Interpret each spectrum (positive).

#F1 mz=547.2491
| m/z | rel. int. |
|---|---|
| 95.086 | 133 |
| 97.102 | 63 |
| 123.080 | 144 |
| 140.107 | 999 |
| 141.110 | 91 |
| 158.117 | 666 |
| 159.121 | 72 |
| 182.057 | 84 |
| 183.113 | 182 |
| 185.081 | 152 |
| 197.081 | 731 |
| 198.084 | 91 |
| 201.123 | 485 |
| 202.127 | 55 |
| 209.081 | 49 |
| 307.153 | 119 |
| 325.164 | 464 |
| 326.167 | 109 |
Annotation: Fragments with one fitting formula: 123.080 C8H11O+, 97.102 C7H13+, 95.086 C7H11+. RT = 106 s

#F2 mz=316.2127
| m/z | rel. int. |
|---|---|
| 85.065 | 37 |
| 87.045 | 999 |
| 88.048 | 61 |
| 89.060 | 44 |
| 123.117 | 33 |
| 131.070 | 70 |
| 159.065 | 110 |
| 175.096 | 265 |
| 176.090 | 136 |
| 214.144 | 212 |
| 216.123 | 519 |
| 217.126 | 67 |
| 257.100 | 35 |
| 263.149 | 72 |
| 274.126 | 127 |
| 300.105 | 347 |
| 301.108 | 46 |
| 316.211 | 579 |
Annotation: Tentative composition C16H30NO5+. This scan alone may not settle the call. RT = 86 s.
Annotated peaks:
  87.045 C4H7O2+
  89.060 C4H9O2+
  131.070 C6H11O3+
  159.065 C7H11O4+
  175.096 C8H15O4+
  214.144 C11H20NO3+
  216.123 C10H18NO4+
  316.211 C16H30NO5+ precursor
Structure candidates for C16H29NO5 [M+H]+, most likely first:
  24% COC(=O)CCC(=O)OCCN1C(C)(C)CC(O)CC1(C)C
  11% C=C(CC(=O)OC)OOCCN1C(C)(C)CC(O)CC1(C)C
  65% other

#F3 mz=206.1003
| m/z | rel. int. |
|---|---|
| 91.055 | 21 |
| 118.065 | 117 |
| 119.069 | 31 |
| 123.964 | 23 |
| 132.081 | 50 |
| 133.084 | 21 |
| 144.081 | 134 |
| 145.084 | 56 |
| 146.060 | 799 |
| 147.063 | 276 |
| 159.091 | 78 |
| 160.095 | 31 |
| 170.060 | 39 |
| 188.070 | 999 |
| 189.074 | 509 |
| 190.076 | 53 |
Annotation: Likely Tryptophan, NC(Cc1c[nH]c2ccccc12)C(=O)O (C11H12N2O2, [M+H]+). Class: Indoles and derivatives. What was isolated is the M+1 isotope of that ion. RT = 67 s

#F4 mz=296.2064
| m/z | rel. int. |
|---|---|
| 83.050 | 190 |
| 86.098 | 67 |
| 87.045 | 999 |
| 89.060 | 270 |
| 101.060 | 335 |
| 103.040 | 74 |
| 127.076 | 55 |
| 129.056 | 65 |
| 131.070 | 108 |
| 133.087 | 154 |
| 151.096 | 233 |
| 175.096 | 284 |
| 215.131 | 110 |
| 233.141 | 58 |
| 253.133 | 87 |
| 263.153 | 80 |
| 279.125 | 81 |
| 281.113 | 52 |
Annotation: Tentative composition C13H30NO6+. RT = 76 s.
Annotated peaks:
  83.050 C5H7O+
  87.045 C4H7O2+
  89.060 C4H9O2+
  101.060 C5H9O2+
  127.076 C7H11O2+
  131.070 C6H11O3+
  151.096 C6H15O4+

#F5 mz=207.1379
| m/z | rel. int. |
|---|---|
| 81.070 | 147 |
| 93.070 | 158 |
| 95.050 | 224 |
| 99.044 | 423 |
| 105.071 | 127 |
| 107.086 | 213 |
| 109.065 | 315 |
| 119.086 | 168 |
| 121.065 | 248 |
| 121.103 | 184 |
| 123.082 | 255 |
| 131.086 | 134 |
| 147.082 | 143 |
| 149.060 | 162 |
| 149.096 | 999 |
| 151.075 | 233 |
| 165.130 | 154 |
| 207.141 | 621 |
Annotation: Tentative formulas, best first: C13H19O2+ (score 0.84, explains 74%). Under C13H19O2+: assigned ions: 151.075 C9H11O2+, 149.096 C10H13O+, 149.060 C9H9O2+, 131.086 C10H11+, 121.065 C8H9O+, 119.086 C9H11+, 109.065 C7H9O+, 107.086 C8H11+, 99.044 C5H7O2+, 95.050 C6H7O+, 93.070 C7H9+, 81.070 C6H9+. Mass differences fit C4H8 to 151.075. RT = 90 s

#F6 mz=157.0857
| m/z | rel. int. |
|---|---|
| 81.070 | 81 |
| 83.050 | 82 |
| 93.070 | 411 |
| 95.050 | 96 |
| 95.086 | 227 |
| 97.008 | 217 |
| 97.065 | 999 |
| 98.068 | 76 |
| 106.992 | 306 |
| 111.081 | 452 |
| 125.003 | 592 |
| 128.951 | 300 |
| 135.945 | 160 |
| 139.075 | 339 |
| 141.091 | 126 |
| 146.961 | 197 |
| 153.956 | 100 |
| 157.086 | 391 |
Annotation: Likely formula C8H12O3 ([M+H]+, ion C8H13O3+). RT = 77 s.
Annotated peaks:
  81.070 C6H9+ (loss of C2H4O3)
  83.050 C5H7O+ (loss of C3H6O2)
  93.070 C7H9+ (loss of CH2O2 + H2O)
  95.050 C6H7O+ (loss of C2H6O2)
  95.086 C7H11+ (loss of CH2O3)
  97.065 C6H9O+ (loss of C2H4O2)
  111.081 C7H11O+ (loss of CH2O2)
  139.075 C8H11O2+ (loss of H2O)
  157.086 C8H13O3+ precursor

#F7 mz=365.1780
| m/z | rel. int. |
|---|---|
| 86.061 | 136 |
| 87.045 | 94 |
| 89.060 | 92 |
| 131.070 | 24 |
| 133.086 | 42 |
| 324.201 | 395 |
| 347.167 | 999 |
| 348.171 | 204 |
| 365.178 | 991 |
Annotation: Mass differences fit H2O to 347.167. Fragments with one fitting formula: 89.060 C4H9O2+, 87.045 C4H7O2+, 86.061 C4H8NO+. RT = 102 s

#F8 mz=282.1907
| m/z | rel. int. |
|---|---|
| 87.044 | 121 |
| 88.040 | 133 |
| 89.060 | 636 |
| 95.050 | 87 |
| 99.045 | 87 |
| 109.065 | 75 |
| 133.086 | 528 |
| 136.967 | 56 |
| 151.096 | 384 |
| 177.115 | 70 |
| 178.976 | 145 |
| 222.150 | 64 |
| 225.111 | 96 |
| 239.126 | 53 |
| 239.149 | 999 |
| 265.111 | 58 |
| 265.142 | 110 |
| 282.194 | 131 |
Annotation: Tentative composition C12H28NO6+. RT = 84 s.
Annotated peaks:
  87.044 C4H7O2+
  88.040 C3H6NO2+
  89.060 C4H9O2+
  95.050 C6H7O+
  109.065 C7H9O+
  133.086 C6H13O3+
  151.096 C6H15O4+
  239.149 C10H23O6+ (loss of C2H5N)
  282.194 C12H28NO6+ precursor

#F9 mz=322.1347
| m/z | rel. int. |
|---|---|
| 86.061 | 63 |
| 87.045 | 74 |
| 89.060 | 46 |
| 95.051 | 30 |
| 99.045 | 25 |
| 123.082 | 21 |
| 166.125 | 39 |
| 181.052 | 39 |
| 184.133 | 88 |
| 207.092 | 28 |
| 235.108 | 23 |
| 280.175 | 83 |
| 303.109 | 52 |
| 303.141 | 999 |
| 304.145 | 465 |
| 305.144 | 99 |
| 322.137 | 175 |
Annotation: Fragments with one fitting formula: 87.045 C4H7O2+, 86.061 C4H8NO+. RT = 98 s

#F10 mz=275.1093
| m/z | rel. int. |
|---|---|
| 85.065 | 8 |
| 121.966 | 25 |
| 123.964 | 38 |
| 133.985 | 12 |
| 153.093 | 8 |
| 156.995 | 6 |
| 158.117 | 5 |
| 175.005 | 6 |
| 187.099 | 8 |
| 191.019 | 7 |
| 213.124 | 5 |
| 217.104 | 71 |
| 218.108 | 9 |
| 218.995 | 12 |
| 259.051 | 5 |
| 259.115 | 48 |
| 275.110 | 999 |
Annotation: Tentative composition C10H20NaO7+. This scan alone may not settle the call. RT = 65 s

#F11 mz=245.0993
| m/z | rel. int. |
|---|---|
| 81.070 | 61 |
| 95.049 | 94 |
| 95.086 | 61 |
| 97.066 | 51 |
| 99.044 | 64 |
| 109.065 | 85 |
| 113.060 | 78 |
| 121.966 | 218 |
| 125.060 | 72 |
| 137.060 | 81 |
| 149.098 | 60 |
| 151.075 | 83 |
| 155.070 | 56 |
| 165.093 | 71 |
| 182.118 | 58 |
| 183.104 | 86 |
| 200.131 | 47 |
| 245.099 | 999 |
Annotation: Fragments with one fitting formula: 109.065 C7H9O+, 95.086 C7H11+, 95.049 C6H7O+, 81.070 C6H9+. RT = 78 s

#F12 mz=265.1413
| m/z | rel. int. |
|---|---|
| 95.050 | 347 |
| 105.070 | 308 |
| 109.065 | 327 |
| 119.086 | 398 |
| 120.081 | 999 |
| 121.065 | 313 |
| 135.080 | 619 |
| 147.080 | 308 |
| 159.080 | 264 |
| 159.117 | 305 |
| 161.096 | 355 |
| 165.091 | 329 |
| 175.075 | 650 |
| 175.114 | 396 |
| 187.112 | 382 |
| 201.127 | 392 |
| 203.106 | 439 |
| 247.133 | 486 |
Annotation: Mass differences fit H2O to 247.133. Fragments with one fitting formula: 159.117 C12H15+, 120.081 C8H10N+, 109.065 C7H9O+, 95.050 C6H7O+. RT = 93 s

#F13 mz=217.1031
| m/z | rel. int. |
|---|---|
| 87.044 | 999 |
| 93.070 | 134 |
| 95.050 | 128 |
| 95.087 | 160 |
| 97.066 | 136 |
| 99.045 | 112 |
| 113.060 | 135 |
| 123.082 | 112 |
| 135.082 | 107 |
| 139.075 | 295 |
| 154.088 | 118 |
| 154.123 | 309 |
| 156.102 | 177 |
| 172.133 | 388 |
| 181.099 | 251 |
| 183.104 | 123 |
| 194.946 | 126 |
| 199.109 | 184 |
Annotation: Fragments with one fitting formula: 93.070 C7H9+. RT = 79 s

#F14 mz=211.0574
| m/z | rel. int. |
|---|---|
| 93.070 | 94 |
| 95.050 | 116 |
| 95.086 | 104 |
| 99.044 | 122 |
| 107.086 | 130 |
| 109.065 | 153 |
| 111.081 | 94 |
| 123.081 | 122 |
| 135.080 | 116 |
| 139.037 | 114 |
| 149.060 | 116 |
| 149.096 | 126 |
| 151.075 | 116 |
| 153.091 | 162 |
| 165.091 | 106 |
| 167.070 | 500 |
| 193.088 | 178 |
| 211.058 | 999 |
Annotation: Fragments with one fitting formula: 111.081 C7H11O+, 109.065 C7H9O+, 99.044 C5H7O2+, 95.050 C6H7O+. RT = 94 s

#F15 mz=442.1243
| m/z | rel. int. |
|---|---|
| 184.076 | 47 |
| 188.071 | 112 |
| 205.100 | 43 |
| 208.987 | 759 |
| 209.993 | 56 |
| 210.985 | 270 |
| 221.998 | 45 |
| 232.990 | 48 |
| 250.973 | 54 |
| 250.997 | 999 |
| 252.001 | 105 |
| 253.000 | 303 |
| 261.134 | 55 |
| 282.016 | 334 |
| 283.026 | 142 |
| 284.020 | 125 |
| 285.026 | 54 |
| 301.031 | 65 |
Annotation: Tentative formulas, best first: C16H25N3NaO8S+ (score 0.13, explains 93%). RT = 62 s

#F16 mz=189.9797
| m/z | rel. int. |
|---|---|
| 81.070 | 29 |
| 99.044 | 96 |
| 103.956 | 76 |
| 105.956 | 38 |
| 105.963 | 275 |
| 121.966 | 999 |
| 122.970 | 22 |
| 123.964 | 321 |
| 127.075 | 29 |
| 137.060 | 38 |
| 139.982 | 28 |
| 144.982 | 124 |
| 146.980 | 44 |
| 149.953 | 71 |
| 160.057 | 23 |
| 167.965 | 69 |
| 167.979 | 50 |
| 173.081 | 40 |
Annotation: Reads as inorganic or metal-containing ion. RT = 78 s

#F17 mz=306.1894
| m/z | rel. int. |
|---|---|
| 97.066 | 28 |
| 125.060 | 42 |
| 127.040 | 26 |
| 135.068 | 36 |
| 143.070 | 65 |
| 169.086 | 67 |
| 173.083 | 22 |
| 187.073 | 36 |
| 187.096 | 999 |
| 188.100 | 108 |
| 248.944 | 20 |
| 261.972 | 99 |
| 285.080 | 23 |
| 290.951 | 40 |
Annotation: Tentative composition C12H29NNaO6+. Another ion of the same compound would help confirm this. RT = 61 s.
Annotated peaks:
  125.060 C7H9O2+
  143.070 C7H11O3+
  169.086 C9H13O3+
  187.096 C9H15O4+

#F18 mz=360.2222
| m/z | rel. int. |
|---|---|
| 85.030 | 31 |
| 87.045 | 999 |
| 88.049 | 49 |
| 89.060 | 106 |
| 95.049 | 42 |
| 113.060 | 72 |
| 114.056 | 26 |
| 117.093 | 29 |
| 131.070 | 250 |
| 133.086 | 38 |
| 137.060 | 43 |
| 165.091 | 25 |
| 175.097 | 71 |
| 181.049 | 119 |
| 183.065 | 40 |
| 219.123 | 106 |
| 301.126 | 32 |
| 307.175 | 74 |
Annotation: Tentative composition C14H34NO9+. RT = 101 s.
Annotated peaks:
  87.045 C4H7O2+
  89.060 C4H9O2+
  95.049 C6H7O+
  113.060 C6H9O2+
  131.070 C6H11O3+
  137.060 C8H9O2+
  175.097 C8H15O4+
  181.049 C9H9O4+
  183.065 C9H11O4+
  307.175 C14H27O7+ (loss of 2 H2O + NH3)

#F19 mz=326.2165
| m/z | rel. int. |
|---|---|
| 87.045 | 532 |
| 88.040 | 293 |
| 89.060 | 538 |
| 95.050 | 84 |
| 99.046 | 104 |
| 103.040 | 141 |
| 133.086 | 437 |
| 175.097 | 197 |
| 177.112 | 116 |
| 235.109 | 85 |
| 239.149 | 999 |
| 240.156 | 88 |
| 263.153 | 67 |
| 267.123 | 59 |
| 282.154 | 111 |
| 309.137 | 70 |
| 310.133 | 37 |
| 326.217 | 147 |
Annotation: Tentative composition C14H32NO7+. RT = 89 s.
Annotated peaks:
  87.045 C4H7O2+
  88.040 C3H6NO2+
  89.060 C4H9O2+
  133.086 C6H13O3+
  175.097 C8H15O4+
  177.112 C8H17O4+
  239.149 C10H23O6+ (loss of C4H9NO)
  282.154 C11H24NO7+ (loss of C3H8)
  326.217 C14H32NO7+ precursor
Structure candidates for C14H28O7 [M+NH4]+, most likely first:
  14% 21-Crown-7, C1COCCOCCOCCOCCOCCOCCO1
  86% other

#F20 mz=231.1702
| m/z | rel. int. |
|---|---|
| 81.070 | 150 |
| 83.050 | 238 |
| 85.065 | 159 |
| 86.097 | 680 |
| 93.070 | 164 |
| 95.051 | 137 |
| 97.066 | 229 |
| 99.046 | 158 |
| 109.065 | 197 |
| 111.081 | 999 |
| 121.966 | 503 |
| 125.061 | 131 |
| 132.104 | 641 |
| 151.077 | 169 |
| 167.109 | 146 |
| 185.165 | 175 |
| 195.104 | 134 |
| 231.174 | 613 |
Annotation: Tentative composition C11H23N2O3+. RT = 73 s

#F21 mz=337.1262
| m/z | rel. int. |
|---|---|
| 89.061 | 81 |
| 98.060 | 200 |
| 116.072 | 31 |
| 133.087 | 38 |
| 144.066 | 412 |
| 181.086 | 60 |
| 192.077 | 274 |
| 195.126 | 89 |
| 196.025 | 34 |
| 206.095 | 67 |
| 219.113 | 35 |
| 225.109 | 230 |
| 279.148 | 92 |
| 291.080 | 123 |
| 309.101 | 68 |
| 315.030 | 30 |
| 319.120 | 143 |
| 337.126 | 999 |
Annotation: Fragments with one fitting formula: 144.066 C6H10NO3+, 98.060 C5H8NO+. RT = 67 s

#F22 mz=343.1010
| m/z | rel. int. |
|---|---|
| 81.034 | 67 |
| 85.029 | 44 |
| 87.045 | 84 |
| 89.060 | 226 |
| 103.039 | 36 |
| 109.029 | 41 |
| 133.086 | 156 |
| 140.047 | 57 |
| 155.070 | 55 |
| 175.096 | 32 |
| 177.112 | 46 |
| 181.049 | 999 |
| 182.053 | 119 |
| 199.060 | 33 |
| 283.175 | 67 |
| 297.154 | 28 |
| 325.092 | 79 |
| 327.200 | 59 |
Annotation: [M+H-H2O]+ of C15H20O10; a weak lead is COc1cc(C(=O)OCC2OC(O)C(O)C(O)C2O)cc(OC)c1O or something close to it. RT = 97 s.
Annotated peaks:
  81.034 C5H5O+
  85.029 C4H5O2+
  87.045 C4H7O2+
  89.060 C4H9O2+
  109.029 C6H5O2+
  133.086 C6H13O3+
  155.070 C8H11O3+
  181.049 C9H9O4+
  325.092 C15H17O8+ (loss of H2O)
Structure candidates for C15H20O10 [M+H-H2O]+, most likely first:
  21% COc1cc(C(=O)OCC2OC(O)C(O)C(O)C2O)cc(OC)c1O
  9% Benzoic acid + 1O, 2MeO, O-Hex, COc1cc(C(=O)OC2OC(CO)C(O)C(O)C2O)cc(OC)c1O
  70% other

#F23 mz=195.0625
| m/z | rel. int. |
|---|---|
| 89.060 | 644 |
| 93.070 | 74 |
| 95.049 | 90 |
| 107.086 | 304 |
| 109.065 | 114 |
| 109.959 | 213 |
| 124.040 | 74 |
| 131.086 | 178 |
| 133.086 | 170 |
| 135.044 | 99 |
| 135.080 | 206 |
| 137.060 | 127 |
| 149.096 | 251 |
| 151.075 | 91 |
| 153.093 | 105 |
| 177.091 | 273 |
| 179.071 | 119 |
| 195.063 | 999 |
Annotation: Ion formula C8H12NaO4+; adduct and structure open. Another ion of the same compound would help confirm this. RT = 82 s

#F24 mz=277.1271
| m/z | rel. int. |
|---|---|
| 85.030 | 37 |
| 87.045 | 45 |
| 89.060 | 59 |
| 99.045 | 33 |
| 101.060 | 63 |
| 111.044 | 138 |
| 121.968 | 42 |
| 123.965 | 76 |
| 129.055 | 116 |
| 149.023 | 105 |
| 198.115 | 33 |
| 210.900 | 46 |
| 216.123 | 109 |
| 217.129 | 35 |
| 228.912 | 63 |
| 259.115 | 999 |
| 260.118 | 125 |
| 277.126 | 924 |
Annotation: Tentative composition C10H22NaO7+. RT = 79 s.
Annotated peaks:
  89.060 C4H9O2+
  101.060 C5H9O2+
  111.044 C6H7O2+
  129.055 C6H9O3+
  259.115 C10H20NaO6+ (loss of H2O)
  277.126 C10H22NaO7+ precursor

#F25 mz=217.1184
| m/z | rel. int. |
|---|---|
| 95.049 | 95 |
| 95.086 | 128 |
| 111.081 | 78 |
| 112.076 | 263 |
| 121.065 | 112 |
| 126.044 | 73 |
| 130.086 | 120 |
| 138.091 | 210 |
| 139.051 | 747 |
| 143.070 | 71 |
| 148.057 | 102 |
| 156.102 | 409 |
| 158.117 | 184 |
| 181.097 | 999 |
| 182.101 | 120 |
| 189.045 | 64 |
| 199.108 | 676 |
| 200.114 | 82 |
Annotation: Tentative composition C9H17N2O4+. This spectrum alone may not be enough to confirm it. RT = 61 s.
Annotated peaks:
  95.049 C6H7O+
  95.086 C7H11+
  111.081 C7H11O+
  112.076 C6H10NO+
  121.065 C8H9O+ (loss of CH8N2O3)
  130.086 C6H12NO2+ (loss of C3H5NO2)
  138.091 C8H12NO+ (loss of CH5NO3)
  143.070 C7H11O3+ (loss of C2H6N2O)
  156.102 C8H14NO2+ (loss of CH3NO2)
  158.117 C8H16NO2+ (loss of CHNO2)
  181.097 C9H13N2O2+ (loss of 2 H2O)
  199.108 C9H15N2O3+ (loss of H2O)

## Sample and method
Source given for the study: environmental samples
Acquired on: Q Exactive
This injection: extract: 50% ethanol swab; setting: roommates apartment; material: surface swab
Study: MS Human Habitat Group 4
